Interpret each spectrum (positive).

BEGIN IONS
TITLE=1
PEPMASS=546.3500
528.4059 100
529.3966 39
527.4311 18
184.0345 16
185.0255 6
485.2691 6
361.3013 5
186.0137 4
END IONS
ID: Best ion formula, uncertain: C26H54NNaO7P+. Much of the strong signal is not assigned to this ion. Observed at 791 s.

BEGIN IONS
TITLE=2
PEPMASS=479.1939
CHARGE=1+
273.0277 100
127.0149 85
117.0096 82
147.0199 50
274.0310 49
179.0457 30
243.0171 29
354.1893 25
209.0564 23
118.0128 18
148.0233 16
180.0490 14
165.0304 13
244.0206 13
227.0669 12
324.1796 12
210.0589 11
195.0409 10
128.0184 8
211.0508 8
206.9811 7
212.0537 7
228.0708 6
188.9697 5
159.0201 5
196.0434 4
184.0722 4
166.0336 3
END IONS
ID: Ion C21H37O8P2+, likely [M+H]+ of C21H36O8P2; structure open. A better scan would help confirm this. Observed at 811 s.
Possible structures for C21H36O8P2 [M+H]+ (probability): COP(=O)(OC)OCC1(CO)COP(Oc2ccc(C(C)(C)C)cc2C(C)(C)C)OC1 (in silico): 0.10 | something else: 0.90
Peaks: m/z 127.0149 C2H8O4P+ | m/z 147.0199 C5H8O3P+ | m/z 159.0201 C6H8O3P+ | m/z 165.0304 C5H10O4P+ | m/z 179.0457 C6H12O4P+ | m/z 188.9697 C2H7O6P2+ | m/z 195.0409 C6H12O5P+ | m/z 206.9811 C2H9O7P2+ | m/z 209.0564 C7H14O5P+ | m/z 211.0508 C10H12O3P+ | m/z 243.0171 C6H13O6P2+ | m/z 273.0277 C7H15O7P2+

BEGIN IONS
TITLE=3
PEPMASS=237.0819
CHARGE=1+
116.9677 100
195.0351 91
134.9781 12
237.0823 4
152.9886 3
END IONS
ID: Likely calcium adduct ion: CaC8H21O3S+. Observed at 799 s.

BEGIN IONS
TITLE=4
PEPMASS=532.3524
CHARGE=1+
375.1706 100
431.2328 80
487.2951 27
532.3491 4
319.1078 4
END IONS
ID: Tentative formulas, best first: C31H51NO4P+ 0.39. Precursor loses C2H7N to 487.2951. Observed at 770 s.

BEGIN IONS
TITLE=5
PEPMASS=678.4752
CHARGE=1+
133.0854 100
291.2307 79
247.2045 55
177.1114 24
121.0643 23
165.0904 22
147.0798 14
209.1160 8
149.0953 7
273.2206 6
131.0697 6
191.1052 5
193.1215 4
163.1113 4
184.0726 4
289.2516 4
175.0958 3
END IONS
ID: Tentatively CCCCCCCCCc1ccc(OCCOCCOCCOCCOCCOCCOCCOCCOCCOCCO)cc1 or a related isomer (C35H64O11, [M+NH4]+). Likely class: Phenol ethers. Observed at 781 s.
Possible structures for C35H64O11 [M+NH4]+ (probability): CCCCCCCCCc1ccc(OCCOCCOCCOCCOCCOCCOCCOCCOCCOCCO)cc1: 0.19 | CC(C)CC(C)CC(C)c1ccc(OCCOCCOCCOCCOCCOCCOCCOCCOCCOCCO)cc1: 0.06 | CCC(C)CCC(CC)c1ccc(OCCOCCOCCOCCOCCOCCOCCOCCOCCOCCO)cc1: 0.06 | CCCCCCC(C)(C)c1ccc(OCCOCCOCCOCCOCCOCCOCCOCCOCCOCCO)cc1: 0.04 | CC(C)CCCCCCc1ccc(OCCOCCOCCOCCOCCOCCOCCOCCOCCOCCO)cc1: 0.03 | something else: 0.62
Peaks: m/z 121.0643 C8H9O+ | m/z 131.0697 C6H11O3+ | m/z 133.0854 C6H13O3+ | m/z 147.0798 C10H11O+ | m/z 149.0953 C10H13O+ | m/z 163.1113 C11H15O+ | m/z 165.0904 C10H13O2+ | m/z 177.1114 C8H17O4+ | m/z 191.1052 C12H15O2+ | m/z 193.1215 C12H17O2+ | m/z 209.1160 C12H17O3+ | m/z 247.2045 C17H27O+ | m/z 273.2206 C19H29O+ | m/z 291.2307 C19H31O2+

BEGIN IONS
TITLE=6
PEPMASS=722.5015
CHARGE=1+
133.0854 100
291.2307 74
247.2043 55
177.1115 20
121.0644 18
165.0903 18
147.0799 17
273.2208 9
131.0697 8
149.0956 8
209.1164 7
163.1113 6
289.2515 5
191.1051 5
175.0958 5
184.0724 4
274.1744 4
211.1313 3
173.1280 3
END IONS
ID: Tentatively CCCCCCCCCc1ccc(OCCOCCOCCOCCOCCOCCOCCOCCOCCOCCOCCO)cc1 or a related isomer (C37H68O12, [M+NH4]+). Likely class: Phenol ethers. Observed at 772 s.
Possible structures for C37H68O12 [M+NH4]+ (probability): CCCCCCCCCc1ccc(OCCOCCOCCOCCOCCOCCOCCOCCOCCOCCOCCO)cc1: 0.28 | CCCCCCC(C)(C)c1ccc(OCCOCCOCCOCCOCCOCCOCCOCCOCCOCCOCCO)cc1: 0.05 | CCC(C)CCC(CC)c1ccc(OCCOCCOCCOCCOCCOCCOCCOCCOCCOCCOCCO)cc1: 0.05 | CCCCCC(C)(CC)c1ccc(OCCOCCOCCOCCOCCOCCOCCOCCOCCOCCOCCO)cc1: 0.04 | something else: 0.58
Peaks: m/z 121.0644 C8H9O+ | m/z 131.0697 C6H11O3+ | m/z 133.0854 C6H13O3+ | m/z 147.0799 C10H11O+ | m/z 149.0956 C10H13O+ | m/z 163.1113 C11H15O+ | m/z 165.0903 C10H13O2+ | m/z 175.0958 C8H15O4+ | m/z 177.1115 C8H17O4+ | m/z 191.1051 C12H15O2+ | m/z 209.1164 C12H17O3+ | m/z 247.2043 C17H27O+ | m/z 273.2208 C19H29O+ | m/z 289.2515 C20H33O+ | m/z 291.2307 C19H31O2+

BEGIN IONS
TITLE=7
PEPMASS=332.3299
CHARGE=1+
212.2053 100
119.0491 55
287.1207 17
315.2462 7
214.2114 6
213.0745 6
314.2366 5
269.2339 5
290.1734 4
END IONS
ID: Ion formula C23H42N+; adduct and structure open. A better scan would help confirm this. Much of the strong signal is not assigned to this ion. Observed at 804 s.

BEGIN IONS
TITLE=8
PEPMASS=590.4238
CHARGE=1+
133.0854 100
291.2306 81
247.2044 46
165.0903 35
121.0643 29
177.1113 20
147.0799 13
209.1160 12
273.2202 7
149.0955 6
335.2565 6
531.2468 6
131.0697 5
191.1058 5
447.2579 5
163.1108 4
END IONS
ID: Tentatively CCCCCCCCCc1ccc(OCCOCCOCCOCCOCCOCCOCCOCCO)cc1 or a related isomer (C31H56O9, [M+NH4]+). Likely class: Phenol ethers. Observed at 812 s.
Possible structures for C31H56O9 [M+NH4]+ (probability): CCCCCCCCCc1ccc(OCCOCCOCCOCCOCCOCCOCCOCCO)cc1: 0.23 | CCCCCCC(C)(C)c1ccc(OCCOCCOCCOCCOCCOCCOCCOCCO)cc1: 0.08 | CCCCC(CCCC)c1ccc(OCCOCCOCCOCCOCCOCCOCCOCCO)cc1: 0.04 | CCC(C)CCC(CC)c1ccc(OCCOCCOCCOCCOCCOCCOCCOCCO)cc1: 0.04 | something else: 0.61
Peaks: m/z 121.0643 C8H9O+ | m/z 131.0697 C6H11O3+ | m/z 147.0799 C10H11O+ | m/z 149.0955 C10H13O+ | m/z 165.0903 C10H13O2+ | m/z 191.1058 C12H15O2+ | m/z 209.1160 C12H17O3+ | m/z 247.2044 C17H27O+ | m/z 273.2202 C19H29O+ | m/z 291.2306 C19H31O2+ | m/z 447.2579 C22H39O9+

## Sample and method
Sample origin: Mus musculus
MS platform: LTQ Orbitrap Velos
Time: 4 days
Method: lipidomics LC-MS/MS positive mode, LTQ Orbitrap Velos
Material: lung
Study: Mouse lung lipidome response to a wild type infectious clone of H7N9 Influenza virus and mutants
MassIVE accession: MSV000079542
